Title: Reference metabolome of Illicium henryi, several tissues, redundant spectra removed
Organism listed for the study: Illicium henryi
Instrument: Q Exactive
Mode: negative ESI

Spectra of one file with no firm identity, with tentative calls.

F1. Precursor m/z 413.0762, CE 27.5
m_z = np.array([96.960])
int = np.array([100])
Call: Likely formula C14H22O12S ([M-H]-, ion C14H21O12S-).
Possible structures for C14H22O12S [M-H]- (probability): O=S(=O)(O)OC1CC(O)C2C=COC(OC3OC(CO)C(O)C(O)C3O)C12 (in silico) (9%); O=S(=O)(O)OC1CC(O)C2C(OC3OC(CO)C(O)C(O)C3O)OC=CC12 (in silico) (3%); none of these (88%)
Peak assignments: 96.960: HO4S-

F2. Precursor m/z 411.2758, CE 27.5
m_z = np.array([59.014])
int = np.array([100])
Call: Tentative composition C23H39O6-.
Peak assignments: 59.014: C2H3O2-

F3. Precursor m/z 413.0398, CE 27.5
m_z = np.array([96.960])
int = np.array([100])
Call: Formula candidates: C13H17O13S- (score 0.89, explains 100%).

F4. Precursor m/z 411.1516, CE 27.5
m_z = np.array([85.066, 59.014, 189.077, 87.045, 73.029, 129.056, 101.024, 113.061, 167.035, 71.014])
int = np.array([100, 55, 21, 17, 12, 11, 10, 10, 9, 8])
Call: Tentative composition C16H27O12-.
Peak assignments: 59.014: C2H3O2-; 71.014: C3H3O2-; 73.029: C3H5O2-; 85.066: C5H9O-; 87.045: C4H7O2-; 101.024: C4H5O3-; 113.061: C6H9O2-; 129.056: C6H9O3-; 167.035: C8H7O4-; 189.077: C8H13O5-

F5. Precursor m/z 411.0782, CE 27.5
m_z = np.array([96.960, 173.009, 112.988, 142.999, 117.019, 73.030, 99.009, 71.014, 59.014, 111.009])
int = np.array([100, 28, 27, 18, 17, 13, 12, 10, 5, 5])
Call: Formula candidates: C15H23O9S2- (score 0.11, explains 98%). Low-mass fragments fit 142.999 C5H3O5-, 117.019 C4H5O4-, 111.009 C5H3O3-, 99.009 C4H3O3-, 73.030 C3H5O2-, 71.014 C3H3O2-, 59.014 C2H3O2-.

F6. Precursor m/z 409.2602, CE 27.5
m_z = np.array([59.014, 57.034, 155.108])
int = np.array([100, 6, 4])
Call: Tentative composition C23H37O6-.
Peak assignments: 57.034: C3H5O-; 59.014: C2H3O2-

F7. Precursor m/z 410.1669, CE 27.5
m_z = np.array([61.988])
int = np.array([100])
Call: Tentative composition C16H28NO11-.

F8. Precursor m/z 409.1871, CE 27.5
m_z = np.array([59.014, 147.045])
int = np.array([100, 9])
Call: Tentative composition C21H29O8-.
Peak assignments: 59.014: C2H3O2-; 147.045: C9H7O2-
